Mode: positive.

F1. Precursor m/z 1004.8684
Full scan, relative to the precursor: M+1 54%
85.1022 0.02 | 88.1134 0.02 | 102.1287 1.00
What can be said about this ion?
Best ion formula, uncertain: C65H114NO6+. Retention time: 978 s. Energy setting: 25.

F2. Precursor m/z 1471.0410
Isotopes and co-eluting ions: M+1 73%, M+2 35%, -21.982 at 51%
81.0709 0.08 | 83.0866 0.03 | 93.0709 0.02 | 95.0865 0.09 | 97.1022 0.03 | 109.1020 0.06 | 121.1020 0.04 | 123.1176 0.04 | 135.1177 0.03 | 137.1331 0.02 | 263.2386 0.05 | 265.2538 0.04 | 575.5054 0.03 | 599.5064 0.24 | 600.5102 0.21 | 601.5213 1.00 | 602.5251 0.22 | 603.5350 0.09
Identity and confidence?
Composition C81H150NO17P2+; not identified further. Much of the strong signal is not assigned to this ion. Retention time: 979 s. Energy setting: 25.

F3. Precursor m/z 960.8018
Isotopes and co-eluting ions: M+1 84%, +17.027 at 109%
79.0552 0.40 C6H7+ | 81.0709 1.00 C6H9+ | 91.0552 0.61 C7H7+ | 93.0709 0.55 C7H9+ | 95.0865 0.96 C7H11+ | 105.0707 0.45 C8H9+ | 109.1022 0.50 C8H13+ | 119.0864 0.52 C9H11+ | 121.1020 0.63 C9H13+ | 131.0866 0.42 C10H11+ | 133.1024 0.44 C10H13+ | 135.1175 0.45 C10H15+ | 203.1804 0.47 C15H23+ | 587.5050 0.70 | 601.5224 0.42 C39H69O4+ | 613.5208 0.41 | 627.5384 0.44 C41H71O4+ | 639.5378 0.77 C42H71O4+
What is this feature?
Composition C62H106NO6+; not identified further. Class: Glycerolipids. This scan alone may not settle the call. Retention time: 980 s. Energy setting: 25.

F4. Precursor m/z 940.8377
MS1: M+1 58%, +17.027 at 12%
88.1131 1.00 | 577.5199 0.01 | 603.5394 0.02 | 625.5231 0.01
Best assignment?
Best ion formula, uncertain: C60H110NO6+. Retention time: 981 s. Energy setting: 25.

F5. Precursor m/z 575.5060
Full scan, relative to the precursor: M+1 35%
79.0551 0.03 C6H7+ | 81.0708 0.18 C6H9+ | 83.0864 0.10 C6H11+ | 85.1021 0.06 C6H13+ | 93.0707 0.04 C7H9+ | 95.0864 0.20 C7H11+ | 97.1020 0.06 C7H13+ | 107.0862 0.03 C8H11+ | 109.1020 0.11 C8H13+ | 111.1176 0.02 C8H15+ | 121.1019 0.06 C9H13+ | 123.1175 0.08 C9H15+ | 135.1174 0.06 C10H15+ | 137.1329 0.05 C10H17+ | 149.1330 0.03 C11H17+ | 239.2374 0.05 | 263.2379 0.05 | 575.5051 1.00 C37H67O4+ (precursor)
Best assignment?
Ion C37H67O4+, likely [M+H-H2O]+ of C37H68O5; structure open. Retention time: 982 s. Energy setting: 25.

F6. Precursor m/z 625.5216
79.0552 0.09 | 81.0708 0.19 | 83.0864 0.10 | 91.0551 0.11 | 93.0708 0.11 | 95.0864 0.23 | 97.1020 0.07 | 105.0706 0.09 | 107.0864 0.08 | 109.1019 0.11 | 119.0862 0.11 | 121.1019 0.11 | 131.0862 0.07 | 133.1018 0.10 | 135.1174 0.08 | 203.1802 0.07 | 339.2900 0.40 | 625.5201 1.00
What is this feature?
Low-mass fragments fit 135.1174 C10H15+, 133.1018 C10H13+, 131.0862 C10H11+, 121.1019 C9H13+, 119.0862 C9H11+, 109.1019 C8H13+, 107.0864 C8H11+, 105.0706 C8H9+, 97.1020 C7H13+, 95.0864 C7H11+, 93.0708 C7H9+, 91.0551 C7H7+, 83.0864 C6H11+, 81.0708 C6H9+, 79.0552 C6H7+. Formula: undetermined. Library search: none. Retention time: 984 s. Energy setting: 25.

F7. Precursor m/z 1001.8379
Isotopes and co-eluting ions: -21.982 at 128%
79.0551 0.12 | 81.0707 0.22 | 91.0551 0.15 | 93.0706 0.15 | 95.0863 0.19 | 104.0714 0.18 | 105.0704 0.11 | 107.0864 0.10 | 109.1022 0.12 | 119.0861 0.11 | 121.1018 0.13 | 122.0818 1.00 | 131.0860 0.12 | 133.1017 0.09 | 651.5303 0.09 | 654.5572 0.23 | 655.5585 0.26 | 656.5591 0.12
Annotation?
Composition C65H110NO6+; not identified further. Class: Glycerolipids. The selected precursor is its M+1 isotope peak. Retention time: 984 s. Energy setting: 25.

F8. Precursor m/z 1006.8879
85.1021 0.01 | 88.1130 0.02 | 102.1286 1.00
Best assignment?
Best ion formula, uncertain: C65H116NO6+. Retention time: 986 s. Energy setting: 25.

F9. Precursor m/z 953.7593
81.0708 0.02 C6H9+ | 93.0709 0.01 C7H9+ | 95.0864 0.02 C7H11+ | 105.9701 0.04 | 109.1020 0.01 C8H13+ | 379.2627 0.01 C24H36NaO2+ | 575.5073 0.02 | 597.4882 0.03 C37H66NaO4+ | 601.5214 0.01 C37H70NaO4+ | 623.5041 0.01 C39H68NaO4+ | 647.5028 0.03 | 649.5223 0.02 | 671.5049 0.02 C43H68NaO4+ | 673.5206 0.02 C43H70NaO4+ | 675.5363 0.01 C43H72NaO4+ | 697.5206 0.05 C45H70NaO4+ | 699.5369 0.01 C45H72NaO4+ | 953.7595 1.00 C61H102NaO6+ (precursor)
What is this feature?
Ion C61H102NaO6+, likely [M+Na]+ of C61H102O6; structure open. This scan alone may not settle the call. Retention time: 986 s. Energy setting: 25.

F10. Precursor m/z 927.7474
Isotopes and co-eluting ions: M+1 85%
81.0709 0.02 C6H9+ | 95.0866 0.02 C7H11+ | 103.0795 0.03 | 109.1022 0.01 C8H13+ | 231.9239 0.01 | 262.2541 0.03 | 339.2906 0.01 C19H40NaO3+ | 597.4861 0.01 | 601.5210 0.02 C37H70NaO4+ | 603.5339 0.02 | 606.5459 0.01 | 621.4915 0.01 | 623.5055 0.05 C39H68NaO4+ | 625.5196 0.03 C39H70NaO4+ | 645.4882 0.07 C41H66NaO4+ | 647.5045 0.02 C41H68NaO4+ | 671.5056 0.03 C43H68NaO4+ | 927.7441 1.00 C59H100NaO6+ (precursor)
Which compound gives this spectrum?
Ion C59H100NaO6+, likely [M+Na]+ of C59H100O6; structure open. Retention time: 987 s. Energy setting: 25.

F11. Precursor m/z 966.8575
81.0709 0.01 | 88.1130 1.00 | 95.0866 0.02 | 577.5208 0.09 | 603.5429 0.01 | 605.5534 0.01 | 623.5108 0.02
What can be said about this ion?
Best ion formula, uncertain: C62H112NO6+. This scan alone may not settle the call. Retention time: 988 s. Energy setting: 25.

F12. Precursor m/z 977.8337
79.0552 0.27 C6H7+ | 81.0708 0.74 C6H9+ | 83.0865 0.28 C6H11+ | 91.0552 0.32 C7H7+ | 93.0708 0.41 C7H9+ | 95.0865 0.74 C7H11+ | 109.1021 0.46 C8H13+ | 121.1021 0.45 C9H13+ | 122.0820 0.95 C4H12NO3+ | 131.0863 0.28 C10H11+ | 135.1176 0.27 C10H15+ | 601.5214 0.28 C34H69N2O6+ | 602.5251 0.79 | 603.5291 1.00 C41H67N2O+ | 604.5326 0.42 | 677.5452 0.49 C44H71NO4+• | 678.5536 0.47 C44H72NO4+ | 679.5614 0.40 C44H73NO4+•
Best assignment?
Best ion formula, uncertain: C62H109N2O6+. Another ion of the same compound would help confirm this. Retention time: 988 s. Energy setting: 25.

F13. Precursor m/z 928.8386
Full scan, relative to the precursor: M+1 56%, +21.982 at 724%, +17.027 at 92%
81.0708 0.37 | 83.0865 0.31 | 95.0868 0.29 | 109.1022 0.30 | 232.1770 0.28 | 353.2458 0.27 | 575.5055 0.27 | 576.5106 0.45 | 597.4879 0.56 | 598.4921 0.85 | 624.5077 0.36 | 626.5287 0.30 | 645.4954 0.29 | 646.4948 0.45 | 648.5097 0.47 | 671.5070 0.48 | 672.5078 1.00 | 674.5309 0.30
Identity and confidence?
Best ion formula, uncertain: C59H110NO6+. Retention time: 989 s. Energy setting: 25.

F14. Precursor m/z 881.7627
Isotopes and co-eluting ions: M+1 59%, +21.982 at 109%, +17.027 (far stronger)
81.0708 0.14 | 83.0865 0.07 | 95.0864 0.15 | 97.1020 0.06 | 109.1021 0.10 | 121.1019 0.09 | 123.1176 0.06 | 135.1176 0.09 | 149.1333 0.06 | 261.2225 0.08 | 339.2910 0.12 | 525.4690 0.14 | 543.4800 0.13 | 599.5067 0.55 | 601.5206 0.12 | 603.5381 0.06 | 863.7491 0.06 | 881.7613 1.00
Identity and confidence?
Low-mass fragments fit 149.1333 C11H17+, 135.1176 C10H15+, 123.1176 C9H15+, 121.1019 C9H13+, 109.1021 C8H13+, 97.1020 C7H13+, 95.0864 C7H11+, 83.0865 C6H11+, 81.0708 C6H9+. Formula: undetermined. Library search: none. Retention time: 990 s. Energy setting: 25.

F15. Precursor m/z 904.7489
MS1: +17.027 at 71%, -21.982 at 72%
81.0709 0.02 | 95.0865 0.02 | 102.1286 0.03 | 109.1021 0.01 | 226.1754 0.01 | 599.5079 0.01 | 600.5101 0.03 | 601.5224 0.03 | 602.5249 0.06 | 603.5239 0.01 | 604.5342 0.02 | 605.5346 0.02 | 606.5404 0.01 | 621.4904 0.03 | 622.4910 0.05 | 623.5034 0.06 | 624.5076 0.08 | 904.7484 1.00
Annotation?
Best ion formula, uncertain: C57H100NaO6+. The selected precursor is its M+1 isotope peak. Retention time: 990 s. Energy setting: 25.

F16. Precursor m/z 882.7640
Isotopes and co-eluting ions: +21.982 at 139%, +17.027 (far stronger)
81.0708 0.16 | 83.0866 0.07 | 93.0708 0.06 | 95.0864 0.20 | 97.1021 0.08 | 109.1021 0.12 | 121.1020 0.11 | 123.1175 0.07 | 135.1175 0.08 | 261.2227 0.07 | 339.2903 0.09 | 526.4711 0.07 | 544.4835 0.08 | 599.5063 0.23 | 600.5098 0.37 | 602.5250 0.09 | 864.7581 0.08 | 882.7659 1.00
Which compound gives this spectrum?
Composition C57H101O6+; not identified further. The selected precursor is its M+1 isotope peak. Retention time: 990 s. Energy setting: 25.

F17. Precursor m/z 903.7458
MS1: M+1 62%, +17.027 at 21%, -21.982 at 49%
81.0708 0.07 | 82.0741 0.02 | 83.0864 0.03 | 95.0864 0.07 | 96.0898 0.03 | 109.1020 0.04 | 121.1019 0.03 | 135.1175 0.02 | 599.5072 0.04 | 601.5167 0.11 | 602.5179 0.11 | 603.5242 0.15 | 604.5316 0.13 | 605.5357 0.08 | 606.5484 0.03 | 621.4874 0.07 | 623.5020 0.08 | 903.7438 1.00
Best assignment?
Best ion formula, uncertain: C57H100NaO6+. Retention time: 992 s. Energy setting: 25.

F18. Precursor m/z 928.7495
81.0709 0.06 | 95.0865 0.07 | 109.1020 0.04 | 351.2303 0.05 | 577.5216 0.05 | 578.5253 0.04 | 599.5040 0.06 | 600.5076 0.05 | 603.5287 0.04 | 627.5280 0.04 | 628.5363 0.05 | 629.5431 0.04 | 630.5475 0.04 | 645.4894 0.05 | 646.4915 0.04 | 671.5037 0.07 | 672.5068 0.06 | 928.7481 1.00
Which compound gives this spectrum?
Composition C59H100NaO6+; not identified further. The selected precursor is its M+1 isotope peak. The spectrum may be mixed. Retention time: 992 s. Energy setting: 25.

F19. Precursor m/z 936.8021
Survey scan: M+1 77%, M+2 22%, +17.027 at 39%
81.0708 0.79 C6H9+ | 83.0865 0.33 C6H11+ | 91.0552 0.32 C7H7+ | 95.0864 0.64 C7H11+ | 97.1021 0.32 C7H13+ | 109.1020 0.51 C8H13+ | 119.0863 0.32 C9H11+ | 121.1019 0.55 C9H13+ | 131.0865 0.32 C10H11+ | 201.1647 0.33 C15H21+ | 264.2698 0.63 C18H34N+ | 265.2769 0.56 | 339.2915 0.35 C21H39O3+ | 589.5199 0.95 | 603.5372 1.00 | 615.5371 0.92 | 637.5226 0.89 C42H69O4+ | 639.5382 0.46 C42H71O4+
Which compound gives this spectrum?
Composition C60H106NO6+; not identified further. Retention time: 993 s. Energy setting: 25.

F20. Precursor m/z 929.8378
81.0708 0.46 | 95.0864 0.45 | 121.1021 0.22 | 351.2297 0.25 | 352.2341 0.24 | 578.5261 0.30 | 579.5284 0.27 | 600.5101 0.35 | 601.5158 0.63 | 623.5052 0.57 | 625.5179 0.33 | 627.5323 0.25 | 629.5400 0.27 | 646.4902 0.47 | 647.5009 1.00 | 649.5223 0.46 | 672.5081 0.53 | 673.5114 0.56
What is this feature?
Composition C59H110NO6+; not identified further. The selected precursor is its M+1 isotope peak. The spectrum may be mixed. Retention time: 994 s. Energy setting: 25.

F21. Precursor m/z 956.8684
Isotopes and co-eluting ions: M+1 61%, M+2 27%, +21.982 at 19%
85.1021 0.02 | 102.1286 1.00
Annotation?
Best ion formula, uncertain: C61H114NO6+. Retention time: 994 s. Energy setting: 25.

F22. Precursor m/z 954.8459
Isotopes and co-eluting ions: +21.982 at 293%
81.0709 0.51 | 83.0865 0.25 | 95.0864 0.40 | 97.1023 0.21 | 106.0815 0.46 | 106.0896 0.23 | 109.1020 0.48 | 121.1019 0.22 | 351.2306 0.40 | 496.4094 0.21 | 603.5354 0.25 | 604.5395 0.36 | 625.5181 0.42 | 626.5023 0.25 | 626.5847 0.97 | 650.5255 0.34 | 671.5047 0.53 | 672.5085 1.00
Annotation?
Best ion formula, uncertain: C59H113NNaO6+. Another ion of the same compound would help confirm this. Retention time: 995 s. Energy setting: 25.

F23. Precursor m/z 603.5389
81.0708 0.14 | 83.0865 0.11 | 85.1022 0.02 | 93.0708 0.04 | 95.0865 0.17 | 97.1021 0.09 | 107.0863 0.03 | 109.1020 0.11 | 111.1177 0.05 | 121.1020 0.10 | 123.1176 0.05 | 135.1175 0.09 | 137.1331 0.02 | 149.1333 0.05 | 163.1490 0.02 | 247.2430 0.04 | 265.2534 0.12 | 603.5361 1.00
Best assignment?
Low-mass fragments fit 163.1490 C12H19+, 149.1333 C11H17+, 137.1331 C10H17+, 135.1175 C10H15+, 123.1176 C9H15+, 121.1020 C9H13+, 111.1177 C8H15+, 109.1020 C8H13+, 107.0863 C8H11+, 97.1021 C7H13+, 95.0865 C7H11+, 93.0708 C7H9+, 85.1022 C6H13+, 83.0865 C6H11+, 81.0708 C6H9+. Formula: undetermined. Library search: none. Retention time: 995 s. Energy setting: 25.

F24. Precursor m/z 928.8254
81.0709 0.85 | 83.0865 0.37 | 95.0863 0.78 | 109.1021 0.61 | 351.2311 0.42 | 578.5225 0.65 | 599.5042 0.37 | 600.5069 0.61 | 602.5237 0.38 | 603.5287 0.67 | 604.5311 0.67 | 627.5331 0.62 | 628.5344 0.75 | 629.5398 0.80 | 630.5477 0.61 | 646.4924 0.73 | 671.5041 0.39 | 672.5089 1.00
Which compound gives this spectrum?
Composition C59H108NO6+; not identified further. The selected precursor is its M+2 isotope peak. The spectrum may be mixed. Retention time: 996 s. Energy setting: 25.

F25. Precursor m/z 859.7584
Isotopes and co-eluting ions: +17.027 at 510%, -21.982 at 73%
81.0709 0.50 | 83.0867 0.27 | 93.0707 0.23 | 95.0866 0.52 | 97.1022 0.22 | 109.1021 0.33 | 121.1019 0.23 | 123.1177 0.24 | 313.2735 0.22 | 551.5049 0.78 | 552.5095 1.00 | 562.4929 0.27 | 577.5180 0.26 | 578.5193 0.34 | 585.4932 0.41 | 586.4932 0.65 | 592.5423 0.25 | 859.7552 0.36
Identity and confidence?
Low-mass fragments fit 123.1177 C9H15+, 121.1019 C9H13+, 109.1021 C8H13+, 97.1022 C7H13+, 95.0866 C7H11+, 93.0707 C7H9+, 83.0867 C6H11+, 81.0709 C6H9+. Formula: undetermined. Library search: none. Retention time: 996 s. Energy setting: 25.

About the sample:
Instrument: Thermo Q Exactive Plus Orbitrap
Run type: pooled QC
Method: positive mode, reversed phase C18
This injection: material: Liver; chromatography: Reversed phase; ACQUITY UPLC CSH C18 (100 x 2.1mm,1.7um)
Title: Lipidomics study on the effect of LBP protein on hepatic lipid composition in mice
